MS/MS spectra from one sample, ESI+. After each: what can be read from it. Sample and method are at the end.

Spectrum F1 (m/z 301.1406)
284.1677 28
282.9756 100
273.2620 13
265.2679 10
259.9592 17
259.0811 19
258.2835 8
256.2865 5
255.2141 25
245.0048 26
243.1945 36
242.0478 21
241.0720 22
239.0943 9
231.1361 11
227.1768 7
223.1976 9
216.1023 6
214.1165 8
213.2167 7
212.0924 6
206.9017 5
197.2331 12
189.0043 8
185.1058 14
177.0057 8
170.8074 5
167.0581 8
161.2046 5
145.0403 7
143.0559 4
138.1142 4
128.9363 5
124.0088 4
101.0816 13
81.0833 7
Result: Best ion formula, uncertain: C16H22NaO4+. This scan alone may not settle the call. Much of the strong signal is not assigned to this ion. RT = 25.1 min

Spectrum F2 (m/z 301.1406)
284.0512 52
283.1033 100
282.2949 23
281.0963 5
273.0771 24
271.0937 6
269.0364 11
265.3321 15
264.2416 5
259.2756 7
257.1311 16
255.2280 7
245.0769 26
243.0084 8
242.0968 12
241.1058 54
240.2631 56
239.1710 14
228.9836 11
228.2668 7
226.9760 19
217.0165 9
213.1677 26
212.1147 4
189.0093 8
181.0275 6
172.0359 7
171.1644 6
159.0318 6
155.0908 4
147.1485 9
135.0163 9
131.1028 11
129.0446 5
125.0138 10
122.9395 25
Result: Best ion formula, uncertain: C16H22NaO4+. This scan alone may not settle the call. Much of the strong signal is not assigned to this ion. RT = 25.0 min

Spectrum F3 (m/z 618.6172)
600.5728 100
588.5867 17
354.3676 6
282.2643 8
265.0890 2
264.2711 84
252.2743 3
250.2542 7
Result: Ion formula C41H80NO2+; adduct and structure open. This scan alone may not settle the call. RT = 24.7 min

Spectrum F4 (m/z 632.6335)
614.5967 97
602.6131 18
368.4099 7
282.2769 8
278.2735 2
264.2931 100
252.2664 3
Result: Reads as inorganic or metal-containing ion. (p = 0.80). RT = 25.1 min

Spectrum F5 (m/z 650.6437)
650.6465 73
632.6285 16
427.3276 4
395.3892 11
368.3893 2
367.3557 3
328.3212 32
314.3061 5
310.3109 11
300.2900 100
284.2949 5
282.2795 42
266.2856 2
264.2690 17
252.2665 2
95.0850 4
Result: Ion C42H84NO3+, likely [M+H-H2O]+ of C42H85NO4; structure open. (p = 0.78). RT = 25.1 min

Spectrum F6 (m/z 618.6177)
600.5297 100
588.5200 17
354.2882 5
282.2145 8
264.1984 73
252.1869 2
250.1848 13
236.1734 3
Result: Ion formula C41H80NO2+; adduct and structure open. This scan alone may not settle the call. Much of the strong signal is not assigned to this ion. RT = 24.9 min

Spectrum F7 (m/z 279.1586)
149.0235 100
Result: Tentatively Dibutyl phthalate, CCCCOC(=O)c1ccccc1C(=O)OCCCC or a related isomer (C16H22O4, [M+H]+). (p = 0.52). RT = 25.0 min.
Ranked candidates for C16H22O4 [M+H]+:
0.52 Dibutyl phthalate, CCCCOC(=O)c1ccccc1C(=O)OCCCC
0.07 Diisobutyl phthalate, CC(C)COC(=O)c1ccccc1C(=O)OCC(C)C
0.05 MEHP, CCCCC(CC)COC(=O)c1ccccc1C(=O)O
0.36 none of these

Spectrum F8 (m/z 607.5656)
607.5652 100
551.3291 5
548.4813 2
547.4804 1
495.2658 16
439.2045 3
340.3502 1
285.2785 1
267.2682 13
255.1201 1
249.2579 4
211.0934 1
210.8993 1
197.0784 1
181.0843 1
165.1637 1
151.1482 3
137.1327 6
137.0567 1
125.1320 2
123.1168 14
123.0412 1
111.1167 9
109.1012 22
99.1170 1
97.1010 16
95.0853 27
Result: Ion C39H75O4+, likely [M+H-H2O]+ of C39H76O5; structure open. (p = 0.76). RT = 25.1 min

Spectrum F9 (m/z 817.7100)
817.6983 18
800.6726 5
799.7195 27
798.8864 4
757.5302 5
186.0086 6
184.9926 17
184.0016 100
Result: Tentatively the lipid SM 42:1;O2 (C47H95N2O6P, [M+H]+). The selected precursor is its M+2 isotope peak. (p = 0.52). RT = 24.9 min

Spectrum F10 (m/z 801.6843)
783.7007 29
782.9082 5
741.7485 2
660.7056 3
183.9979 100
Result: Best ion formula, uncertain: C46H94N2O6P+. This scan alone may not settle the call. Much of the strong signal is not assigned to this ion. RT = 24.7 min

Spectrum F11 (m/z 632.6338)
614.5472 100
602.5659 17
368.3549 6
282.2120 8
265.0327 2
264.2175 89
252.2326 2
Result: Ion formula C42H82NO2+; adduct and structure open. This scan alone may not settle the call. Much of the strong signal is not assigned to this ion. RT = 25.2 min

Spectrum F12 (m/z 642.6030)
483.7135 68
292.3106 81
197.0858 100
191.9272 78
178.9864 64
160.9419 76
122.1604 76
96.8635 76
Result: Best ion formula, uncertain: C39H80NO5+. RT = 24.9 min

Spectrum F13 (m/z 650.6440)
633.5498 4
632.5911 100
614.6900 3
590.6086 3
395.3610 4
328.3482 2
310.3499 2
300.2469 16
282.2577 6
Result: Best ion formula, uncertain: C42H84NO3+. Much of the strong signal is not assigned to this ion. RT = 25.3 min

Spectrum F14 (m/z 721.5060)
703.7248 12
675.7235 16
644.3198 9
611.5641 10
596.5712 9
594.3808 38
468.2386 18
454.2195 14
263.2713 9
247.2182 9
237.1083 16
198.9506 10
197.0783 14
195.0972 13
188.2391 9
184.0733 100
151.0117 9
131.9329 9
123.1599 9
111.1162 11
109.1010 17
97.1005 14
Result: By mass alone: 111.1162 C8H15+, 109.1010 C8H13+. RT = 24.8 min

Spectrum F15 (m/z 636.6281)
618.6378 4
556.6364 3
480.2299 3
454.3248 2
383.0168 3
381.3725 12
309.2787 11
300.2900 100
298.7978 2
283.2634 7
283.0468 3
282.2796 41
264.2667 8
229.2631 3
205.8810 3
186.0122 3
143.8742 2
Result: Tentatively the lipid Cer 41:1;O2 (C41H81NO3, [M+H]+). (p = 0.68). RT = 24.8 min

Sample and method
Source: Homo sapiens
Mass spectrometer: LTQ Velos ETD
Sample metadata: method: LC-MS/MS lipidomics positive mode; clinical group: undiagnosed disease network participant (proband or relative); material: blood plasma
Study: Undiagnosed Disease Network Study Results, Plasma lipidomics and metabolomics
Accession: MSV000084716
